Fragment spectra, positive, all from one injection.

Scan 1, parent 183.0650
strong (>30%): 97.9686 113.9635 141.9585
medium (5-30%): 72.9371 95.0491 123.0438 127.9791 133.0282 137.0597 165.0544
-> Ion C9H11O4+, likely [M+H]+ of C9H10O4; structure open. Some main peaks are unassigned, so the spectrum may be mixed. Observed at 5.3 min.

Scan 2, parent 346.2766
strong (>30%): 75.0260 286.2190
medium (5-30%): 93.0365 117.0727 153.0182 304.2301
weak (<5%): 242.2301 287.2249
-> Losses from the precursor: C3H6 to 304.2301. Formula candidates: C19H40NO2S+ 0.27. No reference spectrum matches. Observed at 5.3 min.

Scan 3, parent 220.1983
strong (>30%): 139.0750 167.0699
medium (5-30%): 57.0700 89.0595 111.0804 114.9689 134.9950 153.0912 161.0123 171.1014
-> No confident formula. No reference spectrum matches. Observed at 5.3 min.

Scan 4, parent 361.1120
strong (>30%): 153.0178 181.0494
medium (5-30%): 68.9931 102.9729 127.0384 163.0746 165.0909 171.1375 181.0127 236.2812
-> Losses from the precursor: C6H12O6 to 181.0494. Formula candidates: C15H21O10+ 0.86. The first would be C15H20O10 as [M+H]+. If C15H21O10+: fragment formulas: 181.0494 C9H9O4+, 181.0127 C8H5O5+, 165.0909 C10H13O2+, 163.0746 C10H11O2+, 153.0178 C7H5O4+, 127.0384 C6H7O3+. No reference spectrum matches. Observed at 5.3 min.

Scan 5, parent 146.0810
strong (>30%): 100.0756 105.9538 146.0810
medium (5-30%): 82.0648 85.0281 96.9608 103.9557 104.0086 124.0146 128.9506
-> Ion C6H12NO3+, likely [M+H]+ of C6H11NO3; structure open. Observed at 5.3 min.

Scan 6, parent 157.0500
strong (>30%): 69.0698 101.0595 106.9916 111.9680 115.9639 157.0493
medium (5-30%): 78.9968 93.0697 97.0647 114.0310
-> Best ion formula, uncertain: C7H9O4+. This ion alone may not settle the call. Observed at 5.3 min.

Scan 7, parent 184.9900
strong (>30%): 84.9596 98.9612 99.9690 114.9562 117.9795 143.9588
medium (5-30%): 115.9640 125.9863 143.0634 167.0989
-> Likely inorganic or metal-containing ion. Observed at 5.4 min.

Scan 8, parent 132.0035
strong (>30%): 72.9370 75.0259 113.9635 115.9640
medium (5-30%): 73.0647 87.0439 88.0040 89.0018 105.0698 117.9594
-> No confident formula. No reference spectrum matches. Observed at 5.4 min.

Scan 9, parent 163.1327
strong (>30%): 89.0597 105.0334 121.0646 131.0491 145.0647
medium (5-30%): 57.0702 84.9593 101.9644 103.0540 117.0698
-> Ion C8H19O3+, likely [M+H]+ of C8H18O3; structure open. Some main peaks are unassigned, so the spectrum may be mixed. Observed at 5.4 min.

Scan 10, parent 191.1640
strong (>30%): 59.0493 [C3H7O+ loss of C7H16O2] 105.9627
medium (5-30%): 57.0701 [C4H9+ loss of C6H14O3] 73.0646 [C4H9O+ loss of C6H14O2] 101.0595 [C5H9O2+ loss of C5H14O] 125.9639 149.9524
weak (<5%): 154.9664 174.0537
-> Ion C10H23O3+, likely [M+H]+ of C10H22O3; structure open. Likely class: Organooxygen compounds. Observed at 5.4 min.
Chance of each structure for C10H22O3 [M+H]+: 0.18 1-(1-butoxypropan-2-yloxy)propan-2-ol, CCCCOCC(C)OCC(C)O | 0.05 2-(2-butoxypropoxy)propan-1-ol, CCCCOC(C)COC(C)CO | 0.77 other

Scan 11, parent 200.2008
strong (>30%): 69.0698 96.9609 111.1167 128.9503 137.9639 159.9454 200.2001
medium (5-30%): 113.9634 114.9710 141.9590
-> Best ion formula, uncertain: C12H26NO+. The call may need more than this one scan. Some main peaks are unassigned, so the spectrum may be mixed. Observed at 5.4 min.

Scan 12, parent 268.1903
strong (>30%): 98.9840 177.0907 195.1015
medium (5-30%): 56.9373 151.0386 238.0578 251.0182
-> Ion formula C15H26NO3+; adduct and structure open. Some main peaks are unassigned, so the spectrum may be mixed. Observed at 5.4 min.

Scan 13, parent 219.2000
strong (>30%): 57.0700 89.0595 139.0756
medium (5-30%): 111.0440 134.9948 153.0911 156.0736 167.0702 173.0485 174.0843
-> No confident formula. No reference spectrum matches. Observed at 5.4 min.

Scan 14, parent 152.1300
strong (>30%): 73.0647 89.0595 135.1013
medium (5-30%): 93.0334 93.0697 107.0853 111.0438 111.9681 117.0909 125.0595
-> By mass alone: 107.0853 C8H11+, 93.0697 C7H9+. No confident formula. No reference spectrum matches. Observed at 5.4 min.

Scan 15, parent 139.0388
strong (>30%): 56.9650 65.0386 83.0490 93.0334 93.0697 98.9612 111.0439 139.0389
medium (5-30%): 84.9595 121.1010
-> Tentatively 3,4-Dihydroxybenzaldehyde, O=Cc1ccc(O)c(O)c1 (C7H6O3, [M+H]+). Observed at 5.4 min.

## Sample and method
Organisms in the study include: Bacteria, Fungi
Instrument: Q Exactive Plus
Preparation in this study: Wood shavings (20 mg) extracted in 50/50 methanol/water overnight; swabs extracted in ethanol; dried and reconstituted in 5% acetonitrile/water with 0.1% formic acid; reverse phase LC-MS/MS on Q Exactive Plus.
Extract: 50% methanol soak
Method: reverse phase LC-MS/MS, Q Exactive Plus
Material: wood shavings extract
Data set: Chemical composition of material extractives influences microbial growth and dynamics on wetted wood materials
Tags: metabolomics, built environment, wood
